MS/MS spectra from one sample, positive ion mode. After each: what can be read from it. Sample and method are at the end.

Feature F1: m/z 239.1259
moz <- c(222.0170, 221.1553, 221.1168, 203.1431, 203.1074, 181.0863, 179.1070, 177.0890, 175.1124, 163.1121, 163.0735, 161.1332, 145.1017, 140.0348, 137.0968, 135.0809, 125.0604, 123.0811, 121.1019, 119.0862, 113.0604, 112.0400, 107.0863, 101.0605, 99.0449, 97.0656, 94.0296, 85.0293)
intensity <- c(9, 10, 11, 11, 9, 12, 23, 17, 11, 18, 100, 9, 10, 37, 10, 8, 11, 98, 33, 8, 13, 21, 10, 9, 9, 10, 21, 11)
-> Ion formula probably C11H20NaO4+. A better scan would help confirm this. RT 3.9 min.
Peaks: 85.0293 C4H5O2+ (loss of C7H15NaO2); 97.0656 C6H9O+ (loss of C5H11NaO3); 99.0449 C5H7O2+ (loss of C6H13NaO2); 101.0605 C5H9O2+ (loss of C6H11NaO2); 107.0863 C8H11+ (loss of C3H9NaO4); 113.0604 C6H9O2+ (loss of C5H11NaO2); 119.0862 C9H11+ (loss of C2H9NaO4); 121.1019 C9H13+ (loss of C2H7NaO4); 123.0811 C8H11O+ (loss of C3H9NaO3); 125.0604 C7H9O2+ (loss of C4H11NaO2); 135.0809 C9H11O+ (loss of C2H9NaO3); 137.0968 C9H13O+ (loss of C2H7NaO3); 145.1017 C11H13+ (loss of H7NaO4); 163.0735 C8H12NaO2+ (loss of C3H8O2); 163.1121 C11H15O+ (loss of H5NaO3); 177.0890 C9H14NaO2+ (loss of C2H6O2); 179.1070 C11H15O2+ (loss of H5NaO2); 221.1168 C11H18NaO3+ (loss of H2O)
Structure candidates for C11H20O4 [M+Na]+, most likely first: 1-acetyloxyheptyl acetate, CCCCCCC(OC(C)=O)OC(C)=O: 12%; other: 88%

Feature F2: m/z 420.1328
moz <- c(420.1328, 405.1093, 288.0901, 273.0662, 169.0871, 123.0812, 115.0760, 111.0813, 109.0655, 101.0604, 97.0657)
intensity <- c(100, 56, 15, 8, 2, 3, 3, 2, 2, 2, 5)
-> Ion C16H23N5NaO5S+, likely [M+Na]+ of C16H23N5O5S; structure open. Another ion of the same compound would help confirm this. RT 3.9 min.
Peaks: 97.0657 C6H9O+; 115.0760 C6H11O2+; 123.0812 C8H11O+; 273.0662 C9H13N4O4S+ (loss of C7H10NNaO); 288.0901 C11H15N5NaOS+ (loss of C5H8O4); 405.1093 C15H20N5NaO5S+•; 420.1328 C16H23N5NaO5S+ precursor

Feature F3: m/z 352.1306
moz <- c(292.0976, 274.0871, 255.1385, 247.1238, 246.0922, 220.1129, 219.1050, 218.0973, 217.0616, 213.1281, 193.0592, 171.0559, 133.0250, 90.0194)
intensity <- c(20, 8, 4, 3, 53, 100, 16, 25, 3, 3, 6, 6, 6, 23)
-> Probably not a sample metabolite as such: calcium adduct ion, CaC12H26NO8+. RT 3.9 min.

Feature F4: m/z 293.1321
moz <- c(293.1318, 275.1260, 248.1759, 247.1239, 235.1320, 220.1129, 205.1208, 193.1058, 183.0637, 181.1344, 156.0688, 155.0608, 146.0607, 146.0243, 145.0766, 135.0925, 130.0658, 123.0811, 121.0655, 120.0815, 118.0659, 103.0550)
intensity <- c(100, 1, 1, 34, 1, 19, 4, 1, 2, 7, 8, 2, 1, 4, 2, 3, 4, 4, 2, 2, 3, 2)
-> Fragments with one fitting formula: 145.0766 C9H9N2+, 135.0925 C8H11N2+, 130.0658 C9H8N+, 123.0811 C8H11O+, 121.0655 C8H9O+, 120.0815 C8H10N+, 118.0659 C8H8N+, 103.0550 C8H7+. RT 3.9 min.

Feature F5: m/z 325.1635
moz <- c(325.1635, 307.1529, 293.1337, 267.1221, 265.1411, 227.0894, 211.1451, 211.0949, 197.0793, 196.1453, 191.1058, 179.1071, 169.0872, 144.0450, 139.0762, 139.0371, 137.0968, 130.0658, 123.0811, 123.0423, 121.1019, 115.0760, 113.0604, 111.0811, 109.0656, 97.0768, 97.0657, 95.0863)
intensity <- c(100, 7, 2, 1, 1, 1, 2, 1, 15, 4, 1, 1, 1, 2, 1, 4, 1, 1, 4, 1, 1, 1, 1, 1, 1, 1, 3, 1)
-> Ion formula probably C15H26NaO6+. This spectrum alone may not be enough to confirm it. RT 3.9 min.
Peaks: 95.0863 C7H11+; 97.0657 C6H9O+; 109.0656 C7H9O+; 111.0811 C7H11O+; 113.0604 C6H9O2+; 115.0760 C6H11O2+; 121.1019 C9H13+; 123.0423 C5H8NaO2+; 123.0811 C8H11O+; 137.0968 C9H13O+ (loss of C6H13NaO5); 139.0371 C5H8NaO3+ (loss of C10H18O3); 139.0762 C8H11O2+ (loss of C7H15NaO4); 169.0872 C9H13O3+ (loss of C6H13NaO3); 179.1071 C11H15O2+ (loss of C4H11NaO4); 191.1058 C10H16NaO2+ (loss of C5H10O4); 197.0793 C8H14NaO4+ (loss of C7H12O2); 211.0949 C9H16NaO4+ (loss of C6H10O2); 227.0894 C9H16NaO5+ (loss of C6H10O); 267.1221 C12H20NaO5+ (loss of C3H6O); 307.1529 C15H24NaO5+ (loss of H2O); 325.1635 C15H26NaO6+ precursor

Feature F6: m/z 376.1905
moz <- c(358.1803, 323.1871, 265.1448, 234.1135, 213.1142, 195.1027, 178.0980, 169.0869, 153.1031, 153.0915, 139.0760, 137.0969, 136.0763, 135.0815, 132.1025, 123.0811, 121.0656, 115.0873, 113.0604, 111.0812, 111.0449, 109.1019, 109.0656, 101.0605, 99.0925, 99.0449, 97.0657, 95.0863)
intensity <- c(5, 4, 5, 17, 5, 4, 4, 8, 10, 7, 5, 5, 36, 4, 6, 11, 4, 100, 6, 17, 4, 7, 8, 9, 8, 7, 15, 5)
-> Candidate ion formulas, none certain: C16H30N3O5S+, score 0.53. The first would be C16H29N3O5S as [M+H]+. If C16H30N3O5S+: assigned ions: 358.1803 C16H28N3O4S+, 265.1448 C15H21O4+, 234.1135 C13H16NO3+, 195.1027 C11H15O3+, 178.0980 C9H12N3O+, 169.0869 C9H13O3+, 153.1031 C8H13N2O+, 153.0915 C9H13O2+, 139.0760 C8H11O2+, 137.0969 C9H13O+, 136.0763 C8H10NO+, 132.1025 C6H14NO2+, 123.0811 C8H11O+, 115.0873 C5H11N2O+, 113.0604 C6H9O2+, 111.0812 C7H11O+, 109.1019 C8H13+, 109.0656 C7H9O+, 101.0605 C5H9O2+, 99.0925 C5H11N2+, 99.0449 C5H7O2+, 97.0657 C6H9O+, 95.0863 C7H11+. RT 3.9 min.

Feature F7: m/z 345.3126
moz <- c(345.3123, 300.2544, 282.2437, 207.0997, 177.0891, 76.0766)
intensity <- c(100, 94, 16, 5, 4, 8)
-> Candidate ion formulas, none certain: C19H41N2O3+, score 0.57. The first would be C19H40N2O3 as [M+H]+. If C19H41N2O3+: assigned ions: 300.2544 C17H34NO3+, 282.2437 C17H32NO2+, 76.0766 C3H10NO+. Neutral losses: C2H7N to 300.2544. RT 3.9 min.

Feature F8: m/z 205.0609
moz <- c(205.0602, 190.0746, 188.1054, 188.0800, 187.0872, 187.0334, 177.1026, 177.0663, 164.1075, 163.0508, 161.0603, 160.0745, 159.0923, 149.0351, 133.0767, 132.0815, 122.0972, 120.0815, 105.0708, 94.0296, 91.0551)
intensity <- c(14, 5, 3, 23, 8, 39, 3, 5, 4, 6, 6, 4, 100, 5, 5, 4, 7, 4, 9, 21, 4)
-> Ion formula C6H15NaO4P+; adduct and structure open. Another ion of the same compound would help confirm this. Much of the strong signal is not assigned to this ion. RT 3.9 min.

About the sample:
Organisms in the study include: Epicoccum, Bacillus
Mass spectrometer: Q Exactive
Preparation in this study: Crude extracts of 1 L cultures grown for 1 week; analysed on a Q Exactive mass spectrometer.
Time: 1 week
Material: crude extract of culture
Data set: Florida Citrus Strains crude extracts - 02212020
Accession: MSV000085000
